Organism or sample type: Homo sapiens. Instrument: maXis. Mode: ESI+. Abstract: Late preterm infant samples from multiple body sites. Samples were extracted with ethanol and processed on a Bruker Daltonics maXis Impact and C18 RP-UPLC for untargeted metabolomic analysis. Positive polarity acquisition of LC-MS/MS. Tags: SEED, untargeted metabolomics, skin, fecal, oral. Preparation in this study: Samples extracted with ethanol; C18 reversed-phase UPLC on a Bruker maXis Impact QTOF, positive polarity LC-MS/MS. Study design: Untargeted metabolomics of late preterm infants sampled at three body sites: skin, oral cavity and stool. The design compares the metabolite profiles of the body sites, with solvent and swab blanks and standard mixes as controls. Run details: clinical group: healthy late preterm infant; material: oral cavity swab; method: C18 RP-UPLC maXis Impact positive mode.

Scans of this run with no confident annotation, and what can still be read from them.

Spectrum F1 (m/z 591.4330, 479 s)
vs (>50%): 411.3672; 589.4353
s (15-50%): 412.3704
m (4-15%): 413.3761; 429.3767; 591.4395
Best ion formula, uncertain: C35H59O7+. This scan alone may not settle the call.
Chance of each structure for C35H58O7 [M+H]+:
- CCC(CCC(C)C1CCC2C3C(=O)C=C4CC(OC5OC(CO)C(O)C(O)C5O)CCC4(C)C3CCC12C)C(C)C, p=18%
- not listed, p=82%
Peak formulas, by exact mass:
- 429.3767: C29H49O2+
- 411.3672: C29H47O+

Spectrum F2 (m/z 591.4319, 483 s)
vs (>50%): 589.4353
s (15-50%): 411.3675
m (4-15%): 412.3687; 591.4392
Best ion formula, uncertain: C35H59O7+. This scan alone may not settle the call. Much of the strong signal is not assigned to this ion.

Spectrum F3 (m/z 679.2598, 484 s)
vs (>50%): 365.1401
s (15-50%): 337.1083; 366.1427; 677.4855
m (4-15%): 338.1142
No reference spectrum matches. Tentative formulas, best first: C33H43O15+ 0.39.

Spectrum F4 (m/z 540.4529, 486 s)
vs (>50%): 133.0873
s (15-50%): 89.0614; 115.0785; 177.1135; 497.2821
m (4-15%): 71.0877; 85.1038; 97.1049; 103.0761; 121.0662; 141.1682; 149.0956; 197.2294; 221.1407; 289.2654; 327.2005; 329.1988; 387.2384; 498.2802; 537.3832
Tentatively CCCCCCCCCCCCCCOCCOCCOCCOCCOCCOCCOCCO or a related isomer (C28H58O8, [M+NH4]+). Class: Organooxygen compounds. This scan alone may not settle the call.
Chance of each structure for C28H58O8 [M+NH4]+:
- CCCCCCCCCCCCCCOCCOCCOCCOCCOCCOCCOCCO, p=53%
- not listed, p=47%
Peak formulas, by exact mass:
- 327.2005: C14H31O8+
- 149.0956: C10H13O+
- 121.0662: C8H9O+
- 103.0761: C5H11O2+

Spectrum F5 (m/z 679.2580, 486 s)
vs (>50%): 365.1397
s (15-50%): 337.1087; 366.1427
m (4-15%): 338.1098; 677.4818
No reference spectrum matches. Tentative formulas, best first: C33H43O15+ 0.30.

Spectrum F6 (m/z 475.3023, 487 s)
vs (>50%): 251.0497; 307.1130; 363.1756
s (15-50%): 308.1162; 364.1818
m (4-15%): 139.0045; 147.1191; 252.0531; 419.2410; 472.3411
Likely formula C28H43O4P ([M+H]+, ion C28H44O4P+). Class: Organic phosphoric acids and derivatives.
Chance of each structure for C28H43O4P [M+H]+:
- bis(2,4-ditert-butylphenyl) hydrogen phosphate, CC(C)(C)c1ccc(OP(=O)(O)Oc2ccc(C(C)(C)C)cc2C(C)(C)C)c(C(C)(C)C)c1, p=30%
- bis(2,6-ditert-butylphenyl) hydrogen phosphate, CC(C)(C)c1cccc(C(C)(C)C)c1OP(=O)(O)Oc1c(C(C)(C)C)cccc1C(C)(C)C, p=7%
- CC(C)(C)CC(C)(C)c1ccc(OP(=O)(O)Oc2ccc(C(C)(C)CC(C)(C)C)cc2)cc1, p=4%
- bis(3,5-ditert-butylphenyl) hydrogen phosphate, CC(C)(C)c1cc(OP(=O)(O)Oc2cc(C(C)(C)C)cc(C(C)(C)C)c2)cc(C(C)(C)C)c1, p=3%
- not listed, p=56%
Peak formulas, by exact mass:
- 363.1756: C20H28O4P+
- 307.1130: C16H20O4P+

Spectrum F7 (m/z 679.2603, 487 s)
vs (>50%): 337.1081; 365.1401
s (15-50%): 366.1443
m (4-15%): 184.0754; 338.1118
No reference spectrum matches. Tentative formulas, best first: C33H43O15+ 0.39.

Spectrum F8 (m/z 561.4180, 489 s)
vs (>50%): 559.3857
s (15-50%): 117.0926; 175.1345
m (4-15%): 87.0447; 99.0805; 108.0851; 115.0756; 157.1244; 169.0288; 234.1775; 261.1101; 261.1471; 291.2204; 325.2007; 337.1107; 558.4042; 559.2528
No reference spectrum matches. No formula scored well. Small ions: 157.1244 C9H17O2+, 87.0447 C4H7O2+.

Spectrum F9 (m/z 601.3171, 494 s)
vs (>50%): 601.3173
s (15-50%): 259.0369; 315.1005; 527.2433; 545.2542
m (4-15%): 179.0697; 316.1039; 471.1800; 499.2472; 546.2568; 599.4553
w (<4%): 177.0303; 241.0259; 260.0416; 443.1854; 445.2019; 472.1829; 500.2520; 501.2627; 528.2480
Likely formula C28H51O10P ([M+Na]+, ion C28H51NaO10P+). This scan alone may not settle the call.
Peak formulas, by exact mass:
- 601.3173: C28H51NaO10P+ (precursor)
- 545.2542: C24H43NaO10P+ (loss of C4H8)
- 527.2433: C24H41NaO9P+ (loss of C4H10O)
- 471.1800: C20H33NaO9P+

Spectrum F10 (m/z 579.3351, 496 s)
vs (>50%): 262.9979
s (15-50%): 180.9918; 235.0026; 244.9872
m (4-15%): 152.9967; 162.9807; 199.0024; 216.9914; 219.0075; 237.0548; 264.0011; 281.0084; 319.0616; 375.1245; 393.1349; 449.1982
Best ion formula, uncertain: C28H52O10P+. This scan alone may not settle the call.

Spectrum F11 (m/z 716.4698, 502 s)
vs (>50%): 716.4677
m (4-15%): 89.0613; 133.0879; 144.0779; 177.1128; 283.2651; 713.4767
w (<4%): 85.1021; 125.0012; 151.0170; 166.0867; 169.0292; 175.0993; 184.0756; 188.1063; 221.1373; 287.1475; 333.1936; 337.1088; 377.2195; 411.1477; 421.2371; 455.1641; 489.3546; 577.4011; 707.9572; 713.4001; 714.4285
Best ion formula, uncertain: C34H70NO12S+. This scan alone may not settle the call.
Peak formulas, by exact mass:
- 716.4677: C34H70NO12S+ (precursor)
- 333.1936: C16H29O7+
- 283.2651: C18H35O2+
- 188.1063: C12H14NO+
- 184.0756: C12H10NO+
- 177.1128: C8H17O4+
- 166.0867: C9H12NO2+
- 133.0879: C6H13O3+
- 89.0613: C4H9O2+
- 85.1021: C6H13+

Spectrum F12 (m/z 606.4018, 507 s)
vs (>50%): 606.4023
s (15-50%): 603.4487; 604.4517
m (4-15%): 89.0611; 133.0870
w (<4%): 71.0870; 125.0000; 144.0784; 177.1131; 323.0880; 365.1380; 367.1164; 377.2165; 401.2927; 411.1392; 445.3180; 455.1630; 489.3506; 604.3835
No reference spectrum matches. No formula scored well. Small ions: 89.0611 C4H9O2+, 71.0870 C5H11+. Commonly read as 89.0611 (polyethylene glycol unit), though other structures fit.

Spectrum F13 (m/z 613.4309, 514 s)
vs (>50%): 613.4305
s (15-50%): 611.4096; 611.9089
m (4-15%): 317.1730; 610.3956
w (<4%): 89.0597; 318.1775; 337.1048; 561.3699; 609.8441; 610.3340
Composition C32H62NaO9+; not identified further. This ion alone may not settle the call.

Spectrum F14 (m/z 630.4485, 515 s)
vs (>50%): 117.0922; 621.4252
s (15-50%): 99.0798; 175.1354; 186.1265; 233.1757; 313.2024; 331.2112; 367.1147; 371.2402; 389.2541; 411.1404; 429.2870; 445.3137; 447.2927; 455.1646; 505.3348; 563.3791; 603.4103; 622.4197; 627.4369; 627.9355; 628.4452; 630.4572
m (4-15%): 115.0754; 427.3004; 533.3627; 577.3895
Best ion formula, uncertain: C32H65NNaO9+. This ion alone may not settle the call.
Peak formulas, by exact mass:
- 630.4572: C32H65NNaO9+ (precursor)
- 533.3627: C26H54NaO9+ (loss of C6H11N)
- 429.2870: C21H42NaO7+
- 427.3004: C22H44NaO6+
- 371.2402: C18H36NaO6+
- 233.1757: C12H25O4+
- 117.0922: C6H13O2+
- 115.0754: C6H11O2+
- 99.0798: C6H11O+

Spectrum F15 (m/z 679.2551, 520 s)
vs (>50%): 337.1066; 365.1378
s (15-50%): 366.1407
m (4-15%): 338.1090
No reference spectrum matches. Tentative formulas, best first: C40H39O10+ 0.21.

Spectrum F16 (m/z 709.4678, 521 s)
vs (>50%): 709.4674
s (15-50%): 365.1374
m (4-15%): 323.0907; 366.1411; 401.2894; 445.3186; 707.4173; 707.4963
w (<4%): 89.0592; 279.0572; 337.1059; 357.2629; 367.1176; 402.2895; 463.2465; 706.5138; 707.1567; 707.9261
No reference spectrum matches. Tentative formulas, best first: C43H65O8+ 0.08. Small ions: 89.0592 C4H9O2+.

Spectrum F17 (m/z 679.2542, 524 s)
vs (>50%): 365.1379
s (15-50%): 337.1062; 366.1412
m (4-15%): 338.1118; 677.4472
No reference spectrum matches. Tentative formulas, best first: C40H39O10+ 0.39; C33H43O15+ 0.13.

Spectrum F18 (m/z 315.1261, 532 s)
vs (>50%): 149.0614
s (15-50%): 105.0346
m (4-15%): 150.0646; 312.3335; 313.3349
Likely Diethylene glycol dibenzoate, O=C(OCCOCCOC(=O)c1ccccc1)c1ccccc1 or a close isomer (C18H18O5, [M+H]+).
Chance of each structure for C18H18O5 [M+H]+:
- Diethylene glycol dibenzoate, O=C(OCCOCCOC(=O)c1ccccc1)c1ccccc1, p=45%
- not listed, p=55%
Peak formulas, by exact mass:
- 149.0614: C9H9O2+
- 105.0346: C7H5O+

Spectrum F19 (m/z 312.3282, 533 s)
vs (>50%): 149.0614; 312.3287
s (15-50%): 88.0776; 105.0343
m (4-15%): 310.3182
Composition C20H42NO+; not identified further. This scan alone may not settle the call.
